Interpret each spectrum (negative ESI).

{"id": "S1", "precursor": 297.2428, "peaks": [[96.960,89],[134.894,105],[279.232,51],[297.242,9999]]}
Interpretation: C18H33O3-; most likely C18H34O3 as [M-H]-. No structure assigned. RT 5.8 min. Collision energy 30.

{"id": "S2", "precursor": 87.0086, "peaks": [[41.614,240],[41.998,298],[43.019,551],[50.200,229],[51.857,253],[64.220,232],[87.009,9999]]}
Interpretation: Composition C3H3O3-; not identified further. RT 5.8 min. Collision energy 30.

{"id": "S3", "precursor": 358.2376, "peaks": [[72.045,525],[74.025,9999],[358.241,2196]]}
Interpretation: Ion formula probably C22H32NO3-. RT 5.9 min. Collision energy 30.
Peaks: 358.241 C22H32NO3- (precursor) | 74.025 C2H4NO2- | 72.045 C3H6NO-

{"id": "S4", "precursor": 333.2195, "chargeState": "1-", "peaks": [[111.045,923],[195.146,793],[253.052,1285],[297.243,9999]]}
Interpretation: C18H34ClO3-; most likely C18H35ClO3 as [M-H]-. No structure assigned. RT 5.8 min. Collision energy 30.
Peaks: 297.243 C18H33O3- (HCl lost) | 111.045 C6H7O2-
Ranked candidates for C18H34O3 [M+Cl]-: FA 18:1+1O, CCCCCCCCC1OC1CCCCCCCC(=O)O: 16% | none of these: 84%

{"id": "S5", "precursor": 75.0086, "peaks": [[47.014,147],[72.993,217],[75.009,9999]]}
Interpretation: Composition C2H3O3-; not identified further. A better scan would help confirm this. RT 5.8 min. Collision energy 30.

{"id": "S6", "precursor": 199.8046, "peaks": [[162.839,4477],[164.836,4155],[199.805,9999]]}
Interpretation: Reads as inorganic or metal-containing ion. A better scan would help confirm this. RT 5.8 min. Collision energy 30.

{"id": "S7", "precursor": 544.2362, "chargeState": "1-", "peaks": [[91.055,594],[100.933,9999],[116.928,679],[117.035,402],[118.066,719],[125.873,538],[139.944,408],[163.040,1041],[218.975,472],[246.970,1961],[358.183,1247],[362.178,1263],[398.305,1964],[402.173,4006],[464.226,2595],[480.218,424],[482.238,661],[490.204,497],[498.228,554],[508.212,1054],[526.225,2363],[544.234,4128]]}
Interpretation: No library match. No confident formula. Neutral losses: H2O to 526.225. Low-mass fragments fit 118.066 C8H8N-, 91.055 C7H7-. RT 5.8 min. Collision energy 30.

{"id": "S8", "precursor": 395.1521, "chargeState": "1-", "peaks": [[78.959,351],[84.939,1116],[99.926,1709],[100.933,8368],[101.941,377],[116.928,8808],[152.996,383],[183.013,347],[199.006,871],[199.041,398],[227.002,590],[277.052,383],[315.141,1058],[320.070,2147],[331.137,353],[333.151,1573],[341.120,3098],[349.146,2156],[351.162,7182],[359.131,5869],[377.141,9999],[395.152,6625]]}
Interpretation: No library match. No confident formula. Neutral losses: H2O to 377.141, 2 H2O to 359.131, CO2 to 351.162, 3 H2O to 341.120. RT 5.7 min. Collision energy 30.

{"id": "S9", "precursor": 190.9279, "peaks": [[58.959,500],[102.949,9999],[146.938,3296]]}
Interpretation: Reads as inorganic or metal-containing ion. RT 5.7 min. Collision energy 30.

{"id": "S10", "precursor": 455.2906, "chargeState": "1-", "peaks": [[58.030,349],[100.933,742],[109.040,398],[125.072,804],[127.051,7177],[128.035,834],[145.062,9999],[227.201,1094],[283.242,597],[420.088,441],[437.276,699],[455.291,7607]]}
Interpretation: Tentatively the lipid FA 22:6 amide of glutamine (C27H40N2O4, [M-H]-). RT 5.7 min. Collision energy 30.
Peaks: 455.291 C27H39N2O4- (precursor) | 283.242 C21H31- (C6H8N2O4 lost) | 227.201 C14H27O2- | 145.062 C5H9N2O3- | 128.035 C5H6NO3- | 127.051 C5H7N2O2- | 125.072 C6H9N2O-

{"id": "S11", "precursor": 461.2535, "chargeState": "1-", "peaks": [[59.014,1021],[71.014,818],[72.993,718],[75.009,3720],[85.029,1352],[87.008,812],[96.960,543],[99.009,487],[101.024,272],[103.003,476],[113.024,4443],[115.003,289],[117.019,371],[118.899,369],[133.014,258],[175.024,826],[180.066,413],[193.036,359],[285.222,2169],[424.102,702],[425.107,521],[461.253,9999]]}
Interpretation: [M-H]- of C26H38O7; a weak lead is Retinyl beta-glucuronide, CC(C=CC1=C(C)CCCC1(C)C)=CC=CC(C)=CCOC1OC(C(=O)O)C(O)C(O)C1O or something close to it. RT 5.8 min. Collision energy 30.
Peaks: 461.253 C26H37O7- (precursor) | 285.222 C20H29O- (C6H8O6 lost) | 175.024 C6H7O6- | 133.014 C4H5O5- | 117.019 C4H5O4- | 115.003 C4H3O4- | 113.024 C5H5O3- | 103.003 C3H3O4- | 101.024 C4H5O3- | 99.009 C4H3O3- | 87.008 C3H3O3- | 85.029 C4H5O2- | 75.009 C2H3O3- | 72.993 C2HO3- | 71.014 C3H3O2- | 59.014 C2H3O2-
Ranked candidates for C26H38O7 [M-H]-: Retinyl beta-glucuronide, CC(C=CC1=C(C)CCCC1(C)C)=CC=CC(C)=CCOC1OC(C(=O)O)C(O)C(O)C1O: 46% | none of these: 54%

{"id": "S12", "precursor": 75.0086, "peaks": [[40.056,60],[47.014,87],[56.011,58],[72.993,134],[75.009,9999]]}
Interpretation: Composition C2H3O3-; not identified further. Possibly formed in the source. RT 5.7 min. Collision energy 30.

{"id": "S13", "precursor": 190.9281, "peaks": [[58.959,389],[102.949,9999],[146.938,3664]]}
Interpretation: Reads as inorganic or metal-containing ion. RT 5.9 min. Collision energy 30.

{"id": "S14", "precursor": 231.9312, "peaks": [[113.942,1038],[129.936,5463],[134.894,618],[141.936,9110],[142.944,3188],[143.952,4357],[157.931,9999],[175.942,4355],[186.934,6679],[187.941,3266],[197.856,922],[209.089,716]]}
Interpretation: Reads as inorganic or metal-containing ion. RT 5.8 min. Collision energy 30.

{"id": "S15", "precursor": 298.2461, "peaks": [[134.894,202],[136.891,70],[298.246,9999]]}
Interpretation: Composition C18H33O3-; not identified further. The selected precursor is its M+1 isotope peak. RT 5.8 min. Collision energy 30.

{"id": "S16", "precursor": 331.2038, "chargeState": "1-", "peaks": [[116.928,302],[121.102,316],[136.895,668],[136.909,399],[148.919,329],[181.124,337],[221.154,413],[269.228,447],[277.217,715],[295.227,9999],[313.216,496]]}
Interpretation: Ion formula probably C18H32ClO3-. A better scan would help confirm this. RT 5.7 min. Collision energy 30.
Peaks: 295.227 C18H31O3- (HCl lost) | 277.217 C18H29O2- (H3ClO lost)

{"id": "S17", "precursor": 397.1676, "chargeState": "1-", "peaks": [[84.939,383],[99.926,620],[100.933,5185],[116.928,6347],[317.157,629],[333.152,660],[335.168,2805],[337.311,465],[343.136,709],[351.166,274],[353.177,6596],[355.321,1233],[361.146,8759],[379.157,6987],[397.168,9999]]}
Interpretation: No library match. Formula candidates: C21H22FN4O3- (score 0.49, explains 53%); C22H26N2O3P- (score 0.24, explains 53%). Neutral losses: H2O to 379.157, 2 H2O to 361.146, CO2 to 353.177. RT 5.8 min. Collision energy 30.

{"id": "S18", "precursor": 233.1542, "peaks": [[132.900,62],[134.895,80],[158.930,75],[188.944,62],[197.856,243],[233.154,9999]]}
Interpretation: Ion formula probably C15H21O2-. A better scan would help confirm this. RT 5.8 min. Collision energy 30.

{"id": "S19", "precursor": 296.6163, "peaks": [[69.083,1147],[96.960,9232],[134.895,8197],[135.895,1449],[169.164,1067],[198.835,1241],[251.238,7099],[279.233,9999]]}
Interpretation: Reads as inorganic or metal-containing ion. A better scan would help confirm this. The spectrum may be mixed. RT 5.8 min. Collision energy 30.

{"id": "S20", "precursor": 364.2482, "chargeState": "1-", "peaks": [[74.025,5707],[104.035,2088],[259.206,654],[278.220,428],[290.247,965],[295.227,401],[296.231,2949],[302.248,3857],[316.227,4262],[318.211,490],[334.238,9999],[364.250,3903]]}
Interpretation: Tentatively the lipid FA 18:3 amide of serine (C21H35NO4, [M-H]-). RT 5.7 min. Collision energy 30.
Peaks: 364.250 C21H34NO4- (precursor) | 334.238 C20H32NO3- (CH2O lost) | 316.227 C20H30NO2- (CH4O2 lost) | 302.248 C20H32NO- (CH2O3 lost) | 295.227 C18H31O3- (C3H3NO lost) | 259.206 C18H27O- (C3H7NO3 lost) | 104.035 C3H6NO3- | 74.025 C2H4NO2-

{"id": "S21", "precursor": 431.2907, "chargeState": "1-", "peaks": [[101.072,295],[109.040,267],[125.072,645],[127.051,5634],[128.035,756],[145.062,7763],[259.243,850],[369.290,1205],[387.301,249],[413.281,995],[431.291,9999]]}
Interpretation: Likely the lipid FA 20:4 amide of glutamine (C25H40N2O4, [M-H]-). RT 5.8 min. Collision energy 30.
Peaks: 431.291 C25H39N2O4- (precursor) | 413.281 C25H37N2O3- (H2O lost) | 369.290 C24H37N2O- (CH2O3 lost) | 259.243 C19H31- (C6H8N2O4 lost) | 145.062 C5H9N2O3- | 128.035 C5H6NO3- | 127.051 C5H7N2O2- | 125.072 C6H9N2O-

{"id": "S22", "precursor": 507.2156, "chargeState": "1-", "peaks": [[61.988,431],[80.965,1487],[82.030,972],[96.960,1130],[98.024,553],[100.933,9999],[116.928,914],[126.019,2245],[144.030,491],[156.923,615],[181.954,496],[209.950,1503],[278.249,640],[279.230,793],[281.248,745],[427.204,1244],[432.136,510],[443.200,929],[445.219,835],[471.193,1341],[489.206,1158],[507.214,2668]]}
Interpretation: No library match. No confident formula. Neutral losses: H2O to 489.206. Low-mass fragments fit 126.019 C5H4NO3-, 98.024 C4H4NO2-, 82.030 C4H4NO-. RT 5.8 min. Collision energy 30.

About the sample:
Source: Mus musculus
Instrument: Thermo Orbitrap Exploris 120
Study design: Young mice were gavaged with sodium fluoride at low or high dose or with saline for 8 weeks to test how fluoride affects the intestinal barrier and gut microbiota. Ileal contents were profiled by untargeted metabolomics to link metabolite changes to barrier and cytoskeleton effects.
Time: 8 weeks
Dose: 12 mg/kg
Treatment: sodium fluoride (gavage)
Material: ileal contents
Strain: C57BL/6J
Extract: 80% methanol-water
Title: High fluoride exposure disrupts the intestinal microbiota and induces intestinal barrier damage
